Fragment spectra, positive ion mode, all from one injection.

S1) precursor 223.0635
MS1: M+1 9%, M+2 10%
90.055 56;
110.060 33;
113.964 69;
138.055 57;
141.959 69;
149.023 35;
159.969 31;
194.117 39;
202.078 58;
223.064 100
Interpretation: Small ions: 110.060 C6H8NO+. No formula scored well. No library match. Eluted at 10.0 min. Energy setting: 25.

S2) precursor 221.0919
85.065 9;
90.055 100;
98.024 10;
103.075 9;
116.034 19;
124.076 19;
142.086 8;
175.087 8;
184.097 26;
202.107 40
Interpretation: Best ion formula, uncertain: C11H13N2O3+. Estimated probability 0.69. The spectrum may be mixed. Eluted at 10.0 min. Energy setting: 25.
Candidates for C11H12N2O3 [M+H]+, with the chance of each: Oxindolylalanine, NC(CC1C(=O)Nc2ccccc21)C(=O)O 15%; something else 85%

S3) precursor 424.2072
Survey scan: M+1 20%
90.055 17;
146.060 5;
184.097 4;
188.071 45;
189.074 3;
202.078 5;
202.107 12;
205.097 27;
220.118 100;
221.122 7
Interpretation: Small ions: 90.055 C3H8NO2+. Tentative formulas, best first: C20H30N3O7+ 0.73. Top candidate: [M+H]+ of C20H29N3O7. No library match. Eluted at 10.0 min. Energy setting: 25.

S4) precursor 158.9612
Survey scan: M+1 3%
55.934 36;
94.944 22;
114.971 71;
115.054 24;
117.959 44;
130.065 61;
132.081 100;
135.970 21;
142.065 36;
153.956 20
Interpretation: Likely inorganic or metal-containing ion. Estimated probability 0.80. Eluted at 10.1 min. Energy setting: 25.

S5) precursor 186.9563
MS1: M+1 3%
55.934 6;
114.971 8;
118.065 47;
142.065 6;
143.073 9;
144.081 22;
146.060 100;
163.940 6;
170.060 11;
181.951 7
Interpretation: Likely inorganic or metal-containing ion. A better scan would help confirm this. Estimated probability 0.78. Eluted at 10.1 min. Energy setting: 25.

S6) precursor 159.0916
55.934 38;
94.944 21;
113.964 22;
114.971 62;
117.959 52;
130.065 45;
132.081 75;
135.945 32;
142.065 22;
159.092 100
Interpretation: Mass differences fit HCN to 132.081. Tentatively 1,5-Naphthalenediamine, Nc1cccc2c(N)cccc12 (C10H10N2, [M+H]+). The spectrum may be mixed. Eluted at 10.1 min. Energy setting: 25.

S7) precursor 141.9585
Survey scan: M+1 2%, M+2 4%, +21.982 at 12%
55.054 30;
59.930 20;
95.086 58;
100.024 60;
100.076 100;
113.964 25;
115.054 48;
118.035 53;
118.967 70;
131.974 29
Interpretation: Likely inorganic or metal-containing ion. A better scan would help confirm this. Estimated probability 0.78. Eluted at 10.1 min. Energy setting: 25.

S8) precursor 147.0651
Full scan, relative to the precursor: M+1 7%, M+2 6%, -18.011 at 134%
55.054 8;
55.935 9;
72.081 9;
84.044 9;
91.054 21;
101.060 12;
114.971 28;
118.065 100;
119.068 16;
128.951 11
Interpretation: Mass differences fit CH2O2 to 101.060. Ion C6H11O4+, likely [M+H]+ of C6H10O4; structure open. Some main peaks are unassigned, so the spectrum may be mixed. Eluted at 10.1 min. Energy setting: 25.

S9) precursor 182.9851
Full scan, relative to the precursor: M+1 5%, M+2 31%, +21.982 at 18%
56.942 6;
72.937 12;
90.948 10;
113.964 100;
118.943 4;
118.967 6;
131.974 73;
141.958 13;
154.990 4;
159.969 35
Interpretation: Likely inorganic or metal-containing ion. Estimated probability 0.80. Eluted at 10.1 min. Energy setting: 25.

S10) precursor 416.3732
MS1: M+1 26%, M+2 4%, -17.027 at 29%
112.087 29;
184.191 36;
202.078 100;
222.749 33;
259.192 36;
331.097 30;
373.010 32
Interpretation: Best ion formula, uncertain: C24H50NO4+. A better scan would help confirm this. Eluted at 10.2 min. Energy setting: 25.

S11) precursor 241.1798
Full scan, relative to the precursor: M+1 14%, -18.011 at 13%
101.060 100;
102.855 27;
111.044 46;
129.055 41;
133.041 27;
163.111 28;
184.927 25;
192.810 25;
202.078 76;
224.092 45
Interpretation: [M+H-H2O]+ of C14H26O4; a weak lead is dibutyladipate, CCCCOC(=O)CCCCC(=O)OCCCC or something close to it. Some main peaks are unassigned, so the spectrum may be mixed. Eluted at 10.3 min. Energy setting: 25.

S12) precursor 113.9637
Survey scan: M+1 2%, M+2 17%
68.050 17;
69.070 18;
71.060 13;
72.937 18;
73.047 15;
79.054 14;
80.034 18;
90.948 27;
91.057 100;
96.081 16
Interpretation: No formula scored well. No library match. Eluted at 10.3 min. Energy setting: 25.

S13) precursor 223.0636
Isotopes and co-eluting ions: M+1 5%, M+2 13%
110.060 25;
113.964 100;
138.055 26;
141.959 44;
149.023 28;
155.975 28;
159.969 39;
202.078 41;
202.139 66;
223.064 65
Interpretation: Small ions: 110.060 C6H8NO+. No formula scored well. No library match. Eluted at 10.4 min. Energy setting: 25.

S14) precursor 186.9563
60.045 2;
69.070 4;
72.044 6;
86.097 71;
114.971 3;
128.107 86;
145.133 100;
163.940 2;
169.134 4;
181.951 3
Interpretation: Likely inorganic or metal-containing ion. A better scan would help confirm this. Estimated probability 0.78. The spectrum may be mixed. Eluted at 10.5 min. Energy setting: 25.

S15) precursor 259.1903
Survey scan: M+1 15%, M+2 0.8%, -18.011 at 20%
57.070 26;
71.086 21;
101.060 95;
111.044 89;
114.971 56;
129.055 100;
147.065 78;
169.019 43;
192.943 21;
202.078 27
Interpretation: Best ion formula, uncertain: C14H27O4+. This spectrum alone may not be enough to confirm it. Estimated probability 0.82. Eluted at 10.5 min. Energy setting: 25.
Candidates for C14H26O4 [M+H]+, with the chance of each: dibutyladipate, CCCCOC(=O)CCCCC(=O)OCCCC 30%; Diisobutyl adipate, CC(C)COC(=O)CCCCC(=O)OCC(C)C 14%; something else 56%

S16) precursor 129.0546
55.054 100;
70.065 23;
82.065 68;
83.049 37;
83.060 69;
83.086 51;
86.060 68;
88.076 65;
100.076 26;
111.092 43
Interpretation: Mass differences fit CH2O2 to 83.049, C2H2O3 to 55.054. Small ions: 83.060 C4H7N2+, 83.049 C5H7O+, 55.054 C4H7+. No formula scored well. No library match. The spectrum may be mixed. Eluted at 10.5 min. Energy setting: 25.

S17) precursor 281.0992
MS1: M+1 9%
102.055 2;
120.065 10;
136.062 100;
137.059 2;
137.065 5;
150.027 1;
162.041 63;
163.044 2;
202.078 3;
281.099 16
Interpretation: Tentatively 3-hydroxy-2-(7H-purin-6-ylcarbamoylamino)butanoic acid, CC(O)C(NC(=O)Nc1ncnc2nc[nH]c12)C(=O)O (C10H12N6O4, [M+H]+). Estimated probability 0.66. Eluted at 10.6 min. Energy setting: 25.
Candidates for C10H12N6O4 [M+H]+, with the chance of each: 3-hydroxy-2-(7H-purin-6-ylcarbamoylamino)butanoic acid, CC(O)C(NC(=O)Nc1ncnc2nc[nH]c12)C(=O)O 66%; something else 34%

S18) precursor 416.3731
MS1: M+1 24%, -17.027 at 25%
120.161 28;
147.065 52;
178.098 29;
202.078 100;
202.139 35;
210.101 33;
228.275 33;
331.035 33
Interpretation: Best ion formula, uncertain: C24H50NO4+. Eluted at 10.6 min. Energy setting: 25.

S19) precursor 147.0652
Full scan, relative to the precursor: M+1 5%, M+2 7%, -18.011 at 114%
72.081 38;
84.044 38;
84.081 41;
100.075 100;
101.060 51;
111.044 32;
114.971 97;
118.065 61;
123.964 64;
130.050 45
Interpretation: Mass differences fit 2 H2O to 111.044, CH2O2 to 101.060. Small ions: 101.060 C5H9O2+, 84.081 C5H10N+, 84.044 C4H6NO+. No formula scored well. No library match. Eluted at 10.6 min. Energy setting: 25.

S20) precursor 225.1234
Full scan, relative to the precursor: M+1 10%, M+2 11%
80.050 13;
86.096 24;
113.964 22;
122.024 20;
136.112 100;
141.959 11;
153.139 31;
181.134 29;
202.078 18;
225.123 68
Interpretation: Mass differences fit CO2 to 181.134. Ion C11H17N2O3+, likely [M+H]+ of C11H16N2O3; structure open. Estimated probability 0.90. Eluted at 10.7 min. Energy setting: 25.
Candidates for C11H16N2O3 [M+H]+, with the chance of each: NCCCCCn1c(C=O)ccc1C(=O)O (in silico) 12%; something else 88%

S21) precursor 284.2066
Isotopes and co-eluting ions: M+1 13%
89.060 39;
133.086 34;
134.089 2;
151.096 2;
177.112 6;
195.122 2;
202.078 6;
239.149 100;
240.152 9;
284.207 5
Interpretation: Mass differences fit C2H7N to 239.149. Tentatively 3,6,9,12,15-Pentaoxaheptadecan-1-ol, CCOCCOCCOCCOCCOCCO (C12H26O6, [M+NH4]+). Class: Organooxygen compounds. Estimated probability 0.55. Eluted at 10.8 min. Energy setting: 25.
Candidates for C12H26O6 [M+NH4]+, with the chance of each: 3,6,9,12,15-Pentaoxaheptadecan-1-ol, CCOCCOCCOCCOCCOCCO 55%; something else 45%

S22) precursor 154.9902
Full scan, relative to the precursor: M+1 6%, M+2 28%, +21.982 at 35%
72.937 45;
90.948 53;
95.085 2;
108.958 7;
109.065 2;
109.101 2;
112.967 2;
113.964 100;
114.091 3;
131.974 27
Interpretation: Likely inorganic or metal-containing ion. Estimated probability 0.80. Eluted at 10.8 min. Energy setting: 25.

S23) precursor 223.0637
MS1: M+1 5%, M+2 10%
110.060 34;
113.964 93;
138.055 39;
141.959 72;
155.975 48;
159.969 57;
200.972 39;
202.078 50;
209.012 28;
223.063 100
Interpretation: Small ions: 110.060 C6H8NO+. No formula scored well. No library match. Eluted at 10.8 min. Energy setting: 25.

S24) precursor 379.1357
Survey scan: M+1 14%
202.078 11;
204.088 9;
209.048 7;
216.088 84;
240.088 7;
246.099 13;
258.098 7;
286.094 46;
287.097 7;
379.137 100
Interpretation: Ion C15H19N6O6+, likely [M+H]+ of C15H18N6O6; structure open. Estimated probability 0.89. Eluted at 10.8 min. Energy setting: 25.
Candidates for C15H18N6O6 [M+H]+, with the chance of each: COC(=O)NC(C(=O)O)C(O)Cc1c(C)nc2n(C)c3nc[nH]c3c(=O)n12 (in silico) 22%; something else 78%

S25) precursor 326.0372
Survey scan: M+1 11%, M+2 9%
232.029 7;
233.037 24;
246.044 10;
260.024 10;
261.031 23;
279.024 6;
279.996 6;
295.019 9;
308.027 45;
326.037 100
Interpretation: Mass differences fit H2O to 308.027, C2H6O to 279.996. Likely Urothion, CSc1c(C(O)CO)sc2nc3nc(N)[nH]c(=O)c3nc12 (C11H11N5O3S2, [M+H]+). Class: Pteridines and derivatives. Estimated probability 0.76. Eluted at 10.8 min. Energy setting: 25.
Candidates for C11H11N5O3S2 [M+H]+, with the chance of each: Urothion, CSc1c(C(O)CO)sc2nc3nc(N)[nH]c(=O)c3nc12 76%; something else 24%

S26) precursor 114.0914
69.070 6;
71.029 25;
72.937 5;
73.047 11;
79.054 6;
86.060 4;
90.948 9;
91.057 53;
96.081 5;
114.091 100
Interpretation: Ion formula C6H12NO+; adduct and structure open. A better scan would help confirm this. The spectrum may be mixed. Eluted at 10.9 min. Energy setting: 25.

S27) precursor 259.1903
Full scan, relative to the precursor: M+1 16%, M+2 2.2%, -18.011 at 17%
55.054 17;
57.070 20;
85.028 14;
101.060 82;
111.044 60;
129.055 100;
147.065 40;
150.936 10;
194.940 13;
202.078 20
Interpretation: [M+H]+ of C14H26O4; probably Mono(2-ethylhexyl) adipate, CCCCC(CC)COC(=O)CCCCC(=O)O or a near isomer. Class: Fatty Acyls. Estimated probability 0.80. Eluted at 11.0 min. Energy setting: 25.
Candidates for C14H26O4 [M+H]+, with the chance of each: Mono(2-ethylhexyl) adipate, CCCCC(CC)COC(=O)CCCCC(=O)O 20%; Diisobutyl adipate, CC(C)COC(=O)CCCCC(=O)OCC(C)C 4%; something else 76%

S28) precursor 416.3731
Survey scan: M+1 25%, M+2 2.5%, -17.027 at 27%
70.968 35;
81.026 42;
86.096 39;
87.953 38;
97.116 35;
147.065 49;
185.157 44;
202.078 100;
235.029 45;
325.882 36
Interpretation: Best ion formula, uncertain: C24H50NO4+. Some main peaks are unassigned, so the spectrum may be mixed. Eluted at 11.1 min. Energy setting: 25.

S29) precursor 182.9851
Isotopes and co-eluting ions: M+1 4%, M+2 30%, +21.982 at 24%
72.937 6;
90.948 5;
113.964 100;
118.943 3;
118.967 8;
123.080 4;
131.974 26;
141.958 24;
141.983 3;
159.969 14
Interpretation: Likely inorganic or metal-containing ion. Estimated probability 0.80. Eluted at 11.1 min. Energy setting: 25.

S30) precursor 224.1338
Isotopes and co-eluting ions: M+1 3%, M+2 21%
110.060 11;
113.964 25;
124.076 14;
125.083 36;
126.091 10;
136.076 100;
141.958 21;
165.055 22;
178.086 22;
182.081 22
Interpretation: Likely multiply charged ion. This ion alone may not settle the call. Estimated probability 0.90. Eluted at 11.2 min. Energy setting: 25.

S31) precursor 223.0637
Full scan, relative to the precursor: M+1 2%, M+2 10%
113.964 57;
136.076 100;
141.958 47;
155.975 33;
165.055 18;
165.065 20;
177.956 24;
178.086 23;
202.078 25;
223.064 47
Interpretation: Small ions: 136.076 C8H10NO+. No formula scored well. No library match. Eluted at 11.2 min. Energy setting: 25.

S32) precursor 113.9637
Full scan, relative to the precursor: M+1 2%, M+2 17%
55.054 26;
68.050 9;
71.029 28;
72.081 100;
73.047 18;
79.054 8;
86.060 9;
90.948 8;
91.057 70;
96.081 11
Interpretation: No formula scored well. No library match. Eluted at 11.2 min. Energy setting: 25.

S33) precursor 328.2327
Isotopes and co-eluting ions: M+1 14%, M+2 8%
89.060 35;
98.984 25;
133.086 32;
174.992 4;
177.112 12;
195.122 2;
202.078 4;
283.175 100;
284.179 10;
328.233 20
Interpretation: Mass differences fit C2H7N to 283.175. Tentatively CCOCCOCCOCCOCCOCCOCCO (C14H30O7, [M+NH4]+). Class: Organooxygen compounds. Estimated probability 0.61. Eluted at 11.2 min. Energy setting: 25.
Candidates for C14H30O7 [M+NH4]+, with the chance of each: CCOCCOCCOCCOCCOCCOCCO 61%; something else 39%

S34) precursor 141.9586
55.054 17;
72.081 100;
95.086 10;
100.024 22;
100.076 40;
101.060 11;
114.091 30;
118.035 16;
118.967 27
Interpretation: Likely inorganic or metal-containing ion. A better scan would help confirm this. Estimated probability 0.78. The spectrum may be mixed. Eluted at 11.3 min. Energy setting: 25.

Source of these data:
Source: Homo sapiens
MS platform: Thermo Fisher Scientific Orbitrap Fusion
Material: infant stool
Extract: methanol
Clinical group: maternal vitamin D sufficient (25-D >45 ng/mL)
Sample metadata: chromatography: Reversed phase; Phenomenex Luna C18 (100 mm x 1 mm, 3-micron, 100 angstrom Pore); vitamin d status: High; sample source: Infant Stool MS Ionization
Project: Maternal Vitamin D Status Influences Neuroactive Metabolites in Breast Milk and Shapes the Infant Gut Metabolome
